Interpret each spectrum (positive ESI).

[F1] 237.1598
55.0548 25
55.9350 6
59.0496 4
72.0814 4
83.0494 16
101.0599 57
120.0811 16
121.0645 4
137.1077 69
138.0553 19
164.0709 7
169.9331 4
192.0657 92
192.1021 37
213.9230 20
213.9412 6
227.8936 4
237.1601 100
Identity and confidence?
Tentative composition C13H21N2O2+. This scan alone may not settle the call. Confidence 0.73. RT 0.6 min.

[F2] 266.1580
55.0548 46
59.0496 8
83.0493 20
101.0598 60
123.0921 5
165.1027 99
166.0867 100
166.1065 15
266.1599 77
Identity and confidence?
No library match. Formula: undetermined. Small ions: 59.0496 C3H7O+, 55.0548 C4H7+. RT 0.7 min.

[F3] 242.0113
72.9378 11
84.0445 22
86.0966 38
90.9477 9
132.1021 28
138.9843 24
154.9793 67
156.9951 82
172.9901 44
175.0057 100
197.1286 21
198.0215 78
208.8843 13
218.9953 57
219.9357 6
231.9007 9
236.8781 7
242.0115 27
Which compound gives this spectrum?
Reads as iron adduct ion (FeC8H12NO4+). Confidence 0.77. RT 0.7 min.

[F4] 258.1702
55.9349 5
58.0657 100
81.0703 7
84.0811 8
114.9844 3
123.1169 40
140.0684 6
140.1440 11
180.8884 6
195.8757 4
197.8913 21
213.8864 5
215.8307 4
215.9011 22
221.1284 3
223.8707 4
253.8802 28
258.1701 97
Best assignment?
C13H24NO4+; most likely C13H23NO4 as [M+H]+. No structure assigned. This scan alone may not settle the call. Confidence 0.82. RT 0.8 min.
Candidates for C13H23NO4 [M+H]+, with the chance of each: 4-oxo-4-(2,2,6,6-tetramethylpiperidin-4-yl)oxybutanoic acid, CC1(C)CC(OC(=O)CCC(=O)O)CC(C)(C)N1, p=36% | COC(=O)CC(=O)OC1CC(C)(C)NC(C)(C)C1, p=6% | not listed, p=58%

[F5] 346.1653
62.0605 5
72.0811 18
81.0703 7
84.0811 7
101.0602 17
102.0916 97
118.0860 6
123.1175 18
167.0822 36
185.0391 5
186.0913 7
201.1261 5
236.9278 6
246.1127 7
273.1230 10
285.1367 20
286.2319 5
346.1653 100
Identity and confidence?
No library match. Formula: undetermined. Small ions: 123.1175 C9H15+, 101.0602 C5H9O2+, 72.0811 C4H10N+. RT 0.9 min.

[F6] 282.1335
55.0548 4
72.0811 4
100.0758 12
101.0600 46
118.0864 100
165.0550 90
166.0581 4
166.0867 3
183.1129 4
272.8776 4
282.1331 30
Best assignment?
Tentative composition C14H20NO5+. Confidence 0.64. RT 1.0 min.

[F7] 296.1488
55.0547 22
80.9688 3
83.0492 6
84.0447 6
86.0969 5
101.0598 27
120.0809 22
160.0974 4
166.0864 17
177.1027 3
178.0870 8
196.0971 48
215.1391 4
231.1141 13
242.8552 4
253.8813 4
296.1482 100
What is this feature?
Tentative composition C15H22NO5+. Confidence 0.83. RT 1.1 min.

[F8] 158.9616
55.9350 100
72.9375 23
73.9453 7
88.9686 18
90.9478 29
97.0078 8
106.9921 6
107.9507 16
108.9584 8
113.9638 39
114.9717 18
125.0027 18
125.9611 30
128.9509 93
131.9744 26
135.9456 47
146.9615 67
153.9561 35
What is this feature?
Reads as inorganic or metal-containing ion. Confidence 0.80. RT 1.1 min.

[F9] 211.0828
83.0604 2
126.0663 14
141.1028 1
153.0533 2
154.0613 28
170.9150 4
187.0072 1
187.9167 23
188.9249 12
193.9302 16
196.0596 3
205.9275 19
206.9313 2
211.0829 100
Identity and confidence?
[M+H]+ of C8H10N4O3; a weak lead is 1,3,7-trimethyluric acid, Cn1c(=O)c2c(nc(O)n2C)n(C)c1=O or something close to it. RT 1.1 min.

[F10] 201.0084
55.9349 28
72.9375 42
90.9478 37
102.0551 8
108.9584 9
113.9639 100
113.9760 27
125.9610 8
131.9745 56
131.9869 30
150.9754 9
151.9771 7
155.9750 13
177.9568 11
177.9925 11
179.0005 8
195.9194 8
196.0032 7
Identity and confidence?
Reads as inorganic or metal-containing ion. Confidence 0.80. RT 1.1 min.

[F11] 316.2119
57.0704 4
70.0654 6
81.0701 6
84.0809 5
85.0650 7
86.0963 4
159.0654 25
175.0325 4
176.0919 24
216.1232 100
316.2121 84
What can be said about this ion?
Tentatively COC(=O)CCC(=O)OCCN1C(C)(C)CC(O)CC1(C)C (C16H29NO5, [M+H]+). Confidence 0.64. RT 1.1 min.
Candidates for C16H29NO5 [M+H]+, with the chance of each: COC(=O)CCC(=O)OCCN1C(C)(C)CC(O)CC1(C)C, p=64% | C=C(CC(=O)OC)OOCCN1C(C)(C)CC(O)CC1(C)C, p=6% | COC(=O)CCC(=O)OCCN1C(C)(C)CCC(O)C1(C)C, p=3% | not listed, p=27%

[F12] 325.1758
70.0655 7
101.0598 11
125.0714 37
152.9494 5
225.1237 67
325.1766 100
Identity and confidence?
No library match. Ranked ion formulas (unconfirmed): C16H25N2O5+ (score 0.65, explains 90%). The first would be C16H24N2O5 as [M+H]+. Small ions: 125.0714 C6H9N2O+, 70.0655 C4H8N+. RT 1.2 min.

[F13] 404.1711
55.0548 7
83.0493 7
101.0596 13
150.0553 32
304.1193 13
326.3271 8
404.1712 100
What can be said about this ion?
Tentative composition C21H26NO7+. Confidence 0.69. RT 1.3 min.

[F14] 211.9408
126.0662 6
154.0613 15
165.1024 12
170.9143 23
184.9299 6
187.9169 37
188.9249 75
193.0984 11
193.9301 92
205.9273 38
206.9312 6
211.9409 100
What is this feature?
Reads as inorganic or metal-containing ion. Confidence 0.80. RT 1.3 min.

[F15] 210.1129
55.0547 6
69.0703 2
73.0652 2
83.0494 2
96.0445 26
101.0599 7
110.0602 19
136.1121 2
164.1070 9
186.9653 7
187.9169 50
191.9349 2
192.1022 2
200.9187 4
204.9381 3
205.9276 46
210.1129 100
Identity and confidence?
Composition C11H16NO3+; not identified further. This scan alone may not settle the call. RT 1.4 min.

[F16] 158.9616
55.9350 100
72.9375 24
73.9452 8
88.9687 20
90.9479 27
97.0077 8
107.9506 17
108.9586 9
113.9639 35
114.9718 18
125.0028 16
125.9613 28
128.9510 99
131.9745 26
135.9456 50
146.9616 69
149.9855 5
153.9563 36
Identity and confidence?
Reads as inorganic or metal-containing ion. Confidence 0.80. RT 1.6 min.

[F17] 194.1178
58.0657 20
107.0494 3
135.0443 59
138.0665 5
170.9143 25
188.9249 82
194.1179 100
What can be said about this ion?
C11H16NO2+; most likely C11H16NO2 as [M]+. No structure assigned. RT 1.6 min.

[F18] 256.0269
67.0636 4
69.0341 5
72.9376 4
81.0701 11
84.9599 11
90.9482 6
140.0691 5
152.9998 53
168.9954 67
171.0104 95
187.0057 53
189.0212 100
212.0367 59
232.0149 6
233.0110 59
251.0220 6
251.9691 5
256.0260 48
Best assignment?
Reads as iron adduct ion (FeC9H14NO4+). Confidence 0.75. RT 1.7 min.

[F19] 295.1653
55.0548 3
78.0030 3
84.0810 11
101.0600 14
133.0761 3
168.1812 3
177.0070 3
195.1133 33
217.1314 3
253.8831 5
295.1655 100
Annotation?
C15H23N2O4+; most likely C15H22N2O4 as [M+H]+. No structure assigned. Confidence 0.82. RT 1.8 min.

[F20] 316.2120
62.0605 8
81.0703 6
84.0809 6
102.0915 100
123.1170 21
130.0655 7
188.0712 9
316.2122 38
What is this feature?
C16H30NO5+; most likely C16H29NO5 as [M+H]+. No structure assigned. Confidence 0.89. RT 1.9 min.
Candidates for C16H29NO5 [M+H]+, with the chance of each: COC(=O)CCC(=O)OCCN1C(C)(C)CC(O)CC1(C)C, p=11% | CC1(C)CC(OC(=O)CCCC(=O)O)CC(C)(C)N1CCO (in silico), p=3% | COC(=O)CCC(=O)OC1CC(C)(C)N(CCO)C(C)(C)C1 (in silico), p=3% | not listed, p=83%

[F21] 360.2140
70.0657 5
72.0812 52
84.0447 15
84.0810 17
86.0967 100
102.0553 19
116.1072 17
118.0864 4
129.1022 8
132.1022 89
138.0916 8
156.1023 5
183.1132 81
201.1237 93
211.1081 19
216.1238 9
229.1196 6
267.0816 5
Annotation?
[M+H]+ of C16H29N3O6; a weak lead is Glu-Val-Leu, CC(C)CC(NC(=O)C(NC(=O)C(N)CCC(=O)O)C(C)C)C(=O)O or something close to it. Confidence 0.52. RT 2.1 min.
Candidates for C16H29N3O6 [M+H]+, with the chance of each: Glu-Val-Leu, CC(C)CC(NC(=O)C(NC(=O)C(N)CCC(=O)O)C(C)C)C(=O)O, p=36% | Glu-Val-Ile, CCC(C)C(NC(=O)C(NC(=O)C(N)CCC(=O)O)C(C)C)C(=O)O, p=5% | not listed, p=59%

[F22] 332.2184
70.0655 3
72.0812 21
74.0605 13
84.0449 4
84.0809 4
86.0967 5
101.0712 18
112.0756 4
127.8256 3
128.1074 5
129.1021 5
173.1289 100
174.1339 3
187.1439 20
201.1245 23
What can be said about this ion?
C15H30N3O5+; most likely C15H29N3O5 as [M+H]+. No structure assigned. Likely class: Carboxylic acids and derivatives. Confidence 0.98. RT 2.1 min.
Candidates for C15H29N3O5 [M+H]+, with the chance of each: Thr-Val-Ile, CCC(C)C(NC(=O)C(NC(=O)C(N)C(C)O)C(C)C)C(=O)O, p=19% | Thr-Val-Leu, CC(C)CC(NC(=O)C(NC(=O)C(N)C(C)O)C(C)C)C(=O)O, p=17% | not listed, p=64%

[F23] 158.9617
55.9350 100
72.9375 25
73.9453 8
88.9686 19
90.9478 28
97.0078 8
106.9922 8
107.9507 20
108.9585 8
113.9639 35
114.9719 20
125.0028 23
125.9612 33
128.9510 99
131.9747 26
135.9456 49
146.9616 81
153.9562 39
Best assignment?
Reads as inorganic or metal-containing ion. Confidence 0.80. RT 2.1 min.

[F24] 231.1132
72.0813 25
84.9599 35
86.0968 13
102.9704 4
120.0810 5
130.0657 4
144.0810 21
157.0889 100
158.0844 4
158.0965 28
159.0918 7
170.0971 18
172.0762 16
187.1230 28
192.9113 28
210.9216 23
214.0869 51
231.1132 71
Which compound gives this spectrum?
Tentatively Tetrahydroharman-3-carboxylic acid, CC1NC(C(=O)O)Cc2c1[nH]c1ccccc21 (C13H14N2O2, [M+H]+). Confidence 0.69. RT 2.1 min.
Candidates for C13H14N2O2 [M+H]+, with the chance of each: Tetrahydroharman-3-carboxylic acid, CC1NC(C(=O)O)Cc2c1[nH]c1ccccc21, p=69% | 2-amino-3-(2-methylquinolin-4-yl)propanoic acid, Cc1cc(CC(N)C(=O)O)c2ccccc2n1, p=4% | not listed, p=27%

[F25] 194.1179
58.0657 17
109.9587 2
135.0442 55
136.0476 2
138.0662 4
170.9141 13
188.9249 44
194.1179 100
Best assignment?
C11H16NO2+; most likely C11H16NO2 as [M]+. No structure assigned. Likely class: Benzene and substituted derivatives. Confidence 0.84. RT 2.1 min.
Candidates for C11H16NO2 [M]+, with the chance of each: (4-carboxyphenyl)methyl-trimethylazanium, C[N+](C)(C)Cc1ccc(C(=O)O)cc1, p=51% | (3-carboxyphenyl)methyl-trimethylazanium, C[N+](C)(C)Cc1cccc(C(=O)O)c1, p=3% | not listed, p=46%

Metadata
Species: Homo sapiens
MS platform: Q Exactive
Method: C18 RP-UHPLC Q Exactive positive
Material: feces
Project: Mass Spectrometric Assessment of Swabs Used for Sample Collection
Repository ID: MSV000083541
